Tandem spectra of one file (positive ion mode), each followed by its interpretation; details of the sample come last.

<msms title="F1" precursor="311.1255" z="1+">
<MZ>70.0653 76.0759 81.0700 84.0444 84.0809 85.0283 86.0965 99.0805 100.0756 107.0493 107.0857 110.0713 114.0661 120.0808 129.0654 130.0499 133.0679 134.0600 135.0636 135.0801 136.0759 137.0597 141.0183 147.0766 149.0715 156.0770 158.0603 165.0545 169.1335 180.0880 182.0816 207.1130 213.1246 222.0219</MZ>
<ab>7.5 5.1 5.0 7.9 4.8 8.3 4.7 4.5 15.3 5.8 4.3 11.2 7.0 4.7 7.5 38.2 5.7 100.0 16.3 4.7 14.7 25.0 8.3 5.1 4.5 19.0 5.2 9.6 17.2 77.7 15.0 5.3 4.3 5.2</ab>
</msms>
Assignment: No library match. Formula: undetermined. Small ions: 169.1335 C9H17N2O+, 130.0499 C5H8NO3+, 100.0756 C5H10NO+. RT 0.9 min.

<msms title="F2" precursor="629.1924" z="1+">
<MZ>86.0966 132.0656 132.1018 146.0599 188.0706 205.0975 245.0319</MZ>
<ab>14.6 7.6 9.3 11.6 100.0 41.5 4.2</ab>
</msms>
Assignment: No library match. Formula: undetermined. Small ions: 132.1018 C6H14NO2+, 132.0656 C5H10NO3+, 86.0966 C5H12N+. RT 0.9 min.

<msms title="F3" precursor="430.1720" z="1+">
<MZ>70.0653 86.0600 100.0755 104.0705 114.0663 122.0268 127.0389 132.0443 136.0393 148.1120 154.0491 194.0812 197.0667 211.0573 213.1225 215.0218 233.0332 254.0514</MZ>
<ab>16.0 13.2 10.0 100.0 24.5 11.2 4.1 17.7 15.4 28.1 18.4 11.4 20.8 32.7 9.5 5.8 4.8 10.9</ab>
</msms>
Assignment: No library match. Formula: undetermined. Small ions: 148.1120 C10H14N+, 104.0705 C4H10NO2+, 70.0653 C4H8N+. Often a marker: 70.0653 (proline immonium); isomers are possible. RT 0.8 min.

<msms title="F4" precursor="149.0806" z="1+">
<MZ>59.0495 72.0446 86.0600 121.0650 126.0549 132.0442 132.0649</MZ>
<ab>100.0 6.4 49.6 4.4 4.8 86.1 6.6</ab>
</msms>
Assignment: C6H13O4+; most likely C6H12O4 as [M+H]+. No structure assigned. RT 0.6 min.

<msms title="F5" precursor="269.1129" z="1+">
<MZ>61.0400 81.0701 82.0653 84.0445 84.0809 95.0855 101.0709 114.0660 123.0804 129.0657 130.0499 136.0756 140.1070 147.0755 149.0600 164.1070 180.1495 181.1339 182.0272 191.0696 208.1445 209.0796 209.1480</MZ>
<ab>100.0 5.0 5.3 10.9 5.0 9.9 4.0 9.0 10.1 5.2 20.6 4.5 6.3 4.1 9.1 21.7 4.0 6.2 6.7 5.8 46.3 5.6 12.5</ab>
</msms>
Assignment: Ion formula probably C12H17N2O5+. Estimated probability 0.59. RT 1.0 min.

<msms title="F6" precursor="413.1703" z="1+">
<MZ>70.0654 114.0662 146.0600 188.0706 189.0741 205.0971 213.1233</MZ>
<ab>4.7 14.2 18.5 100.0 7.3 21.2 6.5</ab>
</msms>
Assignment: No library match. Formula candidates: C14H29N4O8S+, score 0.17. RT 1.0 min.

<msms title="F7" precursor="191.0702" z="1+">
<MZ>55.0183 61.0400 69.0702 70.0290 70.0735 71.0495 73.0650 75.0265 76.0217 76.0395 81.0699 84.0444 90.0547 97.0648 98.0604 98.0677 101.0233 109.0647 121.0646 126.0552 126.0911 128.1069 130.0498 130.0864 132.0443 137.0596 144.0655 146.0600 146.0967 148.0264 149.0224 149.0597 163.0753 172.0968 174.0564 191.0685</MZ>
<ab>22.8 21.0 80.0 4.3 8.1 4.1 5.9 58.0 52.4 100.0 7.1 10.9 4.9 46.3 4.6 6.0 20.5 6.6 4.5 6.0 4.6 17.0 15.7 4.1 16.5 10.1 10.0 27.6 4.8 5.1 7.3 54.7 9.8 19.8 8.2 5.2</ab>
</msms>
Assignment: Ion formula C11H11O3+; adduct and structure open. Another ion of the same compound would help confirm this. Some main peaks are unassigned, so the spectrum may be mixed. RT 0.7 min.

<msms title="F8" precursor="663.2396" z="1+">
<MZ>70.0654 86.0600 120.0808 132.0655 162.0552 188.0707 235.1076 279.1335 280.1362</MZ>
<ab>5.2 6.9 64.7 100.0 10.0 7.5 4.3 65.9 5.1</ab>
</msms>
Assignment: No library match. Formula candidates: C31H39N2O14+, score 0.12. Small ions: 132.0655 C5H10NO3+, 120.0808 C8H10N+, 86.0600 C4H8NO+. Often a marker: 120.0808 (phenylalanine immonium); isomers are possible. RT 0.8 min.

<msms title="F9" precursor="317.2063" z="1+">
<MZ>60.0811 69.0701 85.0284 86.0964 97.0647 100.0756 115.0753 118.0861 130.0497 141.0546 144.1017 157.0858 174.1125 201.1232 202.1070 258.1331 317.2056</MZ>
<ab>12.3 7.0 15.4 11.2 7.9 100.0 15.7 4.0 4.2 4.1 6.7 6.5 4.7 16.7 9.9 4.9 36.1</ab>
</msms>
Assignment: Assigned ions: 201.1232 C9H17N2O3+, 115.0753 C6H11O2+, 100.0756 C5H10NO+, 86.0964 C5H12N+, 85.0284 C4H5O2+, 60.0811 C3H10N+. Ion formula probably C15H29N2O5+. Estimated probability 0.56. RT 0.6 min.

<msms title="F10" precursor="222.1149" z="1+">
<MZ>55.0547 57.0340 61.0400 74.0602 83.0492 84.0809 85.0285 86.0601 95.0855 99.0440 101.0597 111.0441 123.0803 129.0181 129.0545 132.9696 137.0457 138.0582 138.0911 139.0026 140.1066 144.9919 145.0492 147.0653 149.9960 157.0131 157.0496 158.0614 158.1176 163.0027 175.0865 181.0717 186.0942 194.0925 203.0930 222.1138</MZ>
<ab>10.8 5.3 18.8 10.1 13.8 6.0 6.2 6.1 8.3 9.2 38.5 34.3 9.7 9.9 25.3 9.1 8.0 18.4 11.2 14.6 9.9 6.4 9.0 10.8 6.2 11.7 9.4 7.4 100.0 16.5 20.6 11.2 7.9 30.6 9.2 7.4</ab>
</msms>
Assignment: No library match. Formula candidates: C9H20NO3S+, score 0.35. Small ions: 158.1176 C8H16NO2+, 101.0597 C5H9O2+, 55.0547 C4H7+. RT 0.8 min.

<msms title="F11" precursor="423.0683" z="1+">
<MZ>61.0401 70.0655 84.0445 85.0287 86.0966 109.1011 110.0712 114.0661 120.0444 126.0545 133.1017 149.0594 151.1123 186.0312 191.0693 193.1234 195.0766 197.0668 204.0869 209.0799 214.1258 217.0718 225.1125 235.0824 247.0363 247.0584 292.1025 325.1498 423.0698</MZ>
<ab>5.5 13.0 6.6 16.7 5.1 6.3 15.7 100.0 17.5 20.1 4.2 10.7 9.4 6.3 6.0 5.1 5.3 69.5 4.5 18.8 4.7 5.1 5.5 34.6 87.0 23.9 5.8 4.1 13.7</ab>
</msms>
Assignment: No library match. Formula: undetermined. Mass differences fit C6H8O6 to 247.0363. Small ions: 114.0661 C4H8N3O+, 110.0712 C5H8N3+, 85.0287 C4H5O2+. Often a marker: 110.0712 (histidine immonium); isomers are possible. RT 0.7 min.

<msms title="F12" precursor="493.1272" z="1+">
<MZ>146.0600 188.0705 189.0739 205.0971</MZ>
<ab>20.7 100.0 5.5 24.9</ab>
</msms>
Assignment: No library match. Formula candidates: C22H25N2O9S+, score 0.27. RT 0.9 min.

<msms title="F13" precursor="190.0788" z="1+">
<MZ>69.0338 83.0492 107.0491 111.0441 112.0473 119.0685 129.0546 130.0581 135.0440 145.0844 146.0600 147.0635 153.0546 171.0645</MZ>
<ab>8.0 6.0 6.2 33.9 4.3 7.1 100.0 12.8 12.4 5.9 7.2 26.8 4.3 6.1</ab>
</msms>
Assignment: Ion formula C8H13O5+; adduct and structure open. The selected precursor is its M+1 isotope peak. Estimated probability 0.98. RT 0.8 min.

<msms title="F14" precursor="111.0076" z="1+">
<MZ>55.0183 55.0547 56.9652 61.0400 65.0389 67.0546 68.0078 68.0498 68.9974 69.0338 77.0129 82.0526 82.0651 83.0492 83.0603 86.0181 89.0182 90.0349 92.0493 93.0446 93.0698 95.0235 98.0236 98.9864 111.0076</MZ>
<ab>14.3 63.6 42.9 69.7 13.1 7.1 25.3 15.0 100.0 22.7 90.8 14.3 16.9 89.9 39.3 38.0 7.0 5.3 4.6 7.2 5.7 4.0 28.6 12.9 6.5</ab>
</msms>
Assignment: Assigned ions: 68.9974 C3HO2+, 55.0183 C3H3O+. Ion formula C5H3O3+; adduct and structure open. RT 0.7 min.

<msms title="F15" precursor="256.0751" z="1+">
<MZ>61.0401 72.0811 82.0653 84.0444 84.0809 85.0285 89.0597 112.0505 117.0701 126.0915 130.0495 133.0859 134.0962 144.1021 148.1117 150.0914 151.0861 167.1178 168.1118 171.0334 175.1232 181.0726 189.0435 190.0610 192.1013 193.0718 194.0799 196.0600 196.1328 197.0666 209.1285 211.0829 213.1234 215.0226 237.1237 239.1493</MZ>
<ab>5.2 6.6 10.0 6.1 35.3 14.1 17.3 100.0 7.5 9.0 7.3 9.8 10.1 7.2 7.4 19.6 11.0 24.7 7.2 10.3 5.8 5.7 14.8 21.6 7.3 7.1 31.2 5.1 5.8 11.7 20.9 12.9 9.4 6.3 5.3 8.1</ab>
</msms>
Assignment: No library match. Formula: undetermined. Small ions: 150.0914 C9H12NO+, 112.0505 C4H6N3O+, 84.0809 C5H10N+. Often a marker: 84.0809 (lysine or pipecolate immonium); isomers are possible. RT 0.9 min.

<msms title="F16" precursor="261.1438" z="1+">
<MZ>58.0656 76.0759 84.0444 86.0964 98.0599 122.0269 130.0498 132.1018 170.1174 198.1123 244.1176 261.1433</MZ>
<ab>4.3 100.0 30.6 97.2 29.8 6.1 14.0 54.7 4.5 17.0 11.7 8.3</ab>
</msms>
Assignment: [M+H]+ of C11H20N2O5; a weak lead is gamma-Glutamylleucine, CC(C)CC(NC(=O)CCC(N)C(=O)O)C(=O)O or something close to it. Estimated probability 0.54. RT 0.7 min.
Ranked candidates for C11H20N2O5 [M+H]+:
- gamma-Glutamylleucine, CC(C)CC(NC(=O)CCC(N)C(=O)O)C(=O)O: 0.54
- gamma-Glu-Ile, CCC(C)C(NC(=O)CCC(N)C(=O)O)C(=O)O: 0.14
- 2-[[(4S)-4-amino-4-carboxybutanoyl]amino]hexanoic acid, CCCCC(NC(=O)CCC(N)C(=O)O)C(=O)O: 0.04
- none of these: 0.28

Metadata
Source: Homo sapiens
Mass spectrometer: Q Exactive
Method: C18 RP-UHPLC, positive mode, Q Exactive
Material: urine
Clinical group: no diabetes, overweight
Title: IIN - Seed Urine Data
